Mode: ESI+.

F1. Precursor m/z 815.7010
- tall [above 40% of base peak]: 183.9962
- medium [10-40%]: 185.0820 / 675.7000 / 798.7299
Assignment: Best ion formula, uncertain: C47H96N2O6P+. Retention 3882 s.

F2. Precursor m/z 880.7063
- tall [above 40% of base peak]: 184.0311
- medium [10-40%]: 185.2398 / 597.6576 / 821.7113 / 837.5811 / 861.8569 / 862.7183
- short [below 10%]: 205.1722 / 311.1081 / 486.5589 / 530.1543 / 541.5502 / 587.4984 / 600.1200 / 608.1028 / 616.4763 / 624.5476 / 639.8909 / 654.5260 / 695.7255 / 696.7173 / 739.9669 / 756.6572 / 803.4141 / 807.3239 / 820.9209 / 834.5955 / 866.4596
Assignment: Best ion formula, uncertain: C52H97NO7P+. What was isolated is the M+2 isotope of that ion. Retention 3889 s.

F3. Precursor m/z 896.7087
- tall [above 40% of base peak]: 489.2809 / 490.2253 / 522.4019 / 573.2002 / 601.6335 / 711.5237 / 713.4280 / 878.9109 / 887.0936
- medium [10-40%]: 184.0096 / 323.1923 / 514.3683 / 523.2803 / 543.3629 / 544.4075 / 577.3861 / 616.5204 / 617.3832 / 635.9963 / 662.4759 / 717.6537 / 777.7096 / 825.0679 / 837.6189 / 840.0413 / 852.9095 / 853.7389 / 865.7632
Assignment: Best ion formula, uncertain: C52H99NO8P+. A better scan would help confirm this. Retention 3894 s.

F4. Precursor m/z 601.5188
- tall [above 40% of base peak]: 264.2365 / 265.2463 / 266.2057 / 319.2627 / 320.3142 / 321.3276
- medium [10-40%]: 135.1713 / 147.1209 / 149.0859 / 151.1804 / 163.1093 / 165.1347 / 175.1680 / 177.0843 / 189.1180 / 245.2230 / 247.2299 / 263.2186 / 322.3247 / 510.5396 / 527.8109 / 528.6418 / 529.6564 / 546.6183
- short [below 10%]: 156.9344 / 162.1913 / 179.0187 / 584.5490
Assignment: Best ion formula, uncertain: C39H69O4+. Retention 3897 s.

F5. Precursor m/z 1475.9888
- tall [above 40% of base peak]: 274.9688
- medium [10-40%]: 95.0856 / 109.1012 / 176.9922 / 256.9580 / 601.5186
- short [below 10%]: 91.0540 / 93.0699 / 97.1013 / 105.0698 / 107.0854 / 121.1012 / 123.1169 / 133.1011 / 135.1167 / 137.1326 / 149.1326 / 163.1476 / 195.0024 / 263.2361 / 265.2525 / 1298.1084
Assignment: Best ion formula, uncertain: C81H146NaO17P2+. (p = 0.71). Retention 3899 s.
Fragment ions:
m/z 93.0699 C7H9+
m/z 95.0856 C7H11+
m/z 97.1013 C7H13+
m/z 107.0854 C8H11+
m/z 109.1012 C8H13+
m/z 121.1012 C9H13+
m/z 123.1169 C9H15+
m/z 135.1167 C10H15+
m/z 176.9922 C3H7NaO5P+
m/z 195.0024 C3H9NaO6P+
m/z 256.9580 C3H8NaO8P2+
m/z 265.2525 C18H33O+
m/z 274.9688 C3H10NaO9P2+

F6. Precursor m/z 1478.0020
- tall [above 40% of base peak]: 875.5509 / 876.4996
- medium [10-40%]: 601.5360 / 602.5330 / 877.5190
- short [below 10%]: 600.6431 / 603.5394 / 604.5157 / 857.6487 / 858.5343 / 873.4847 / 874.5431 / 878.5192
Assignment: Best ion formula, uncertain: C81H148NaO17P2+. A better scan would help confirm this. Some main peaks are unassigned, so the spectrum may be mixed. Retention 3900 s.

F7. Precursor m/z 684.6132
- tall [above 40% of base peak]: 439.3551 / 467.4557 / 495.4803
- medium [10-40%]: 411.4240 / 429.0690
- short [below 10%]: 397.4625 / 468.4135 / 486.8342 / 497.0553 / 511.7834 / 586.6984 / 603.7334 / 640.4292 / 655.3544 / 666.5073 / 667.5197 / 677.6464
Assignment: Composition C41H82NO6+; not identified further. A better scan would help confirm this. Retention 3902 s.

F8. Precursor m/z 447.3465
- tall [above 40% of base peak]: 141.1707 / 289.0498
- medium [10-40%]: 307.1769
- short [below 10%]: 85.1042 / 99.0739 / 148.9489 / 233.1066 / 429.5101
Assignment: Best ion formula, uncertain: C28H47O4+. A better scan would help confirm this. Some main peaks are unassigned, so the spectrum may be mixed. Retention 3909 s.

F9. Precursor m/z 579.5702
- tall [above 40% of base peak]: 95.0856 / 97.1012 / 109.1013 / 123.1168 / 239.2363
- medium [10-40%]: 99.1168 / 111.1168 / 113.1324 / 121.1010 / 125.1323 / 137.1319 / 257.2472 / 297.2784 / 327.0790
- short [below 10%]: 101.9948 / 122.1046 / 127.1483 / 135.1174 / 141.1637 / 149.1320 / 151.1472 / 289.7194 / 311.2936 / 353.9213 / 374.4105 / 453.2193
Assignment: Formula candidates: C38H75O3+, score 0.77. The first would be C38H74O3 as [M+H]+. If C38H75O3+: fragments: 311.2936 C20H39O2+, 297.2784 C19H37O2+, 257.2472 C16H33O2+, 239.2363 C16H31O+, 151.1472 C11H19+, 149.1320 C11H17+, 141.1637 C10H21+, 137.1319 C10H17+, 135.1174 C10H15+, 127.1483 C9H19+, 125.1323 C9H17+, 123.1168 C9H15+, 121.1010 C9H13+, 113.1324 C8H17+, 111.1168 C8H15+, 109.1013 C8H13+, 99.1168 C7H15+, 97.1012 C7H13+, 95.0856 C7H11+. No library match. Retention 3913 s.

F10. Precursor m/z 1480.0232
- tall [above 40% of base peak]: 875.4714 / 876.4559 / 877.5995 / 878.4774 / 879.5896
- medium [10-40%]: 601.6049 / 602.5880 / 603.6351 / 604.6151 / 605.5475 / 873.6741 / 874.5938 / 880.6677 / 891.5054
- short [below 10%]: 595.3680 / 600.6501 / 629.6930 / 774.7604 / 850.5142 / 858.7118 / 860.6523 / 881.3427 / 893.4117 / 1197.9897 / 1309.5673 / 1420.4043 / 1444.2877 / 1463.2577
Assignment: Best ion formula, uncertain: C83H149O17P2+. Another ion of the same compound would help confirm this. Some main peaks are unassigned, so the spectrum may be mixed. Retention 3921 s.

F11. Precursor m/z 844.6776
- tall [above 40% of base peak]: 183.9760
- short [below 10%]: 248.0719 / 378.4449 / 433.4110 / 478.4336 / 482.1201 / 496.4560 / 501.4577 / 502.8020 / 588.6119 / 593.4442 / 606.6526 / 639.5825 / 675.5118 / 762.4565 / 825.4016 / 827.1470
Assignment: Best ion formula, uncertain: C48H95NO8P+. A better scan would help confirm this. (p = 0.79). Retention 3923 s.
Fragment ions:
m/z 606.6526 C41H84NO+

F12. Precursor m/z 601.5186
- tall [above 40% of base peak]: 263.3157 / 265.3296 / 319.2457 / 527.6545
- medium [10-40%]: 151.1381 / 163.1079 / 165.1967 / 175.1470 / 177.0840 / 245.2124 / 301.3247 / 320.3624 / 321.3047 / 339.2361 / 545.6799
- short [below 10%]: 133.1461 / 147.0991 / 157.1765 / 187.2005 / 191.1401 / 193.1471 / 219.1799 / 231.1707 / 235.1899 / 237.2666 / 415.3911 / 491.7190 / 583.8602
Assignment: Best ion formula, uncertain: C39H69O4+. A better scan would help confirm this. Retention 3923 s.

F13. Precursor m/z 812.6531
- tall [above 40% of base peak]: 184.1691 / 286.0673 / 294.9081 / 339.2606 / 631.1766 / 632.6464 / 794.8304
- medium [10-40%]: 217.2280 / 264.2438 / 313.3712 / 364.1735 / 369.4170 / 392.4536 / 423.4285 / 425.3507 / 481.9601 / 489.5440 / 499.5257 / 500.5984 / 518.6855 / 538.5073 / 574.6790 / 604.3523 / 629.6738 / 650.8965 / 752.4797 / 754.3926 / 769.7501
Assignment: Best ion formula, uncertain: C47H91NO7P+. A better scan would help confirm this. Retention 3924 s.

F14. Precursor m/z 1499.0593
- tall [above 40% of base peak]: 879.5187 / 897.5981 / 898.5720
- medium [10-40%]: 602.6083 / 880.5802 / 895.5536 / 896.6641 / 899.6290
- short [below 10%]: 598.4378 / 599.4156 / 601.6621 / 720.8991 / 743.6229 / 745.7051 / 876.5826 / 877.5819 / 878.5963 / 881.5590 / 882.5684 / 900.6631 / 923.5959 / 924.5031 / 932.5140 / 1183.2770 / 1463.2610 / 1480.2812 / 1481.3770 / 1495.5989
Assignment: Best ion formula, uncertain: C83H152NO17P2+. What was isolated is the M+2 isotope of that ion. Retention 3926 s.

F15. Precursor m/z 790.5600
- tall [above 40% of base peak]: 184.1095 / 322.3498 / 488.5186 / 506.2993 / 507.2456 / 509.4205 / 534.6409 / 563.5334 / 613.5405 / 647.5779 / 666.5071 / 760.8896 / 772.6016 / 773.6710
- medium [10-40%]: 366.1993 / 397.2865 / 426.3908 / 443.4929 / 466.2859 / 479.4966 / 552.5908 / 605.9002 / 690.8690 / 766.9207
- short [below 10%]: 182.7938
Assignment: Best ion formula, uncertain: C42H81NO10P+. Retention 3927 s.

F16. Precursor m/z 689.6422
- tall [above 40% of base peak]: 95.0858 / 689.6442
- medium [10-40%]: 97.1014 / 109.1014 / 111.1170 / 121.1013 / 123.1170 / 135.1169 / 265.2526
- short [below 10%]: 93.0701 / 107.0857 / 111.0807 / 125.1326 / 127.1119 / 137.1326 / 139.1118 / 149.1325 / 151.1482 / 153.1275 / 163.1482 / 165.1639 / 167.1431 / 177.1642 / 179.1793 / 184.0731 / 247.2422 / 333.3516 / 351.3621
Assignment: Best ion formula, uncertain: C45H85O4+. Retention 3927 s.
Fragment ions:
m/z 93.0701 C7H9+
m/z 95.0858 C7H11+
m/z 97.1014 C7H13+
m/z 107.0857 C8H11+
m/z 109.1014 C8H13+
m/z 111.1170 C8H15+
m/z 121.1013 C9H13+
m/z 123.1170 C9H15+
m/z 125.1326 C9H17+
m/z 135.1169 C10H15+
m/z 137.1326 C10H17+
m/z 149.1325 C11H17+
m/z 151.1482 C11H19+
m/z 153.1275 C10H17O+
m/z 163.1482 C12H19+
m/z 165.1639 C12H21+
m/z 247.2422 C18H31+
m/z 265.2526 C18H33O+
m/z 333.3516 C24H45+
m/z 351.3621 C24H47O+
m/z 689.6442 C45H85O4+ (precursor)

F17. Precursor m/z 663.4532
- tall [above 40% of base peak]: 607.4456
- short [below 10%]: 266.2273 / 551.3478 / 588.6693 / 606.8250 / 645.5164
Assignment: Composition C42H64O4P+; not identified further. A better scan would help confirm this. Retention 3934 s.

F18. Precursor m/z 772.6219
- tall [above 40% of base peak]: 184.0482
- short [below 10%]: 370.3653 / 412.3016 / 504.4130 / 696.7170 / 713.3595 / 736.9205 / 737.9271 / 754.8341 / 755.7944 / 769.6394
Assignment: Best ion formula, uncertain: C44H87NO7P+. Retention 3936 s.

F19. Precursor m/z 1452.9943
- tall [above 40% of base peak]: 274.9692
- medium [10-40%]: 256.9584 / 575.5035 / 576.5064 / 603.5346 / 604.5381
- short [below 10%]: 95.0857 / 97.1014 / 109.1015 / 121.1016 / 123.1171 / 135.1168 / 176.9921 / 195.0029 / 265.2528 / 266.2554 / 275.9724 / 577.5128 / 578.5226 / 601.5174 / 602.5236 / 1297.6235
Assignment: Best ion formula, uncertain: C79H146NaO17P2+. What was isolated is the M+1 isotope of that ion. (p = 0.73). Retention 3936 s.

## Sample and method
Organism or sample type: Homo sapiens
Instrument: LTQ Orbitrap Velos
Material: cultured lung cells, lipid extract
Strain: Calu-3
Treatment: pandemic H1N1 influenza virus (Cal04)
Time: 12 h
Method: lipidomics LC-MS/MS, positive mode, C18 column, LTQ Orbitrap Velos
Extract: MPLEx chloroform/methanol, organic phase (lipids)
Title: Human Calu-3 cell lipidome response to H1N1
Tags: omics, lipidomics, H7N9
MassIVE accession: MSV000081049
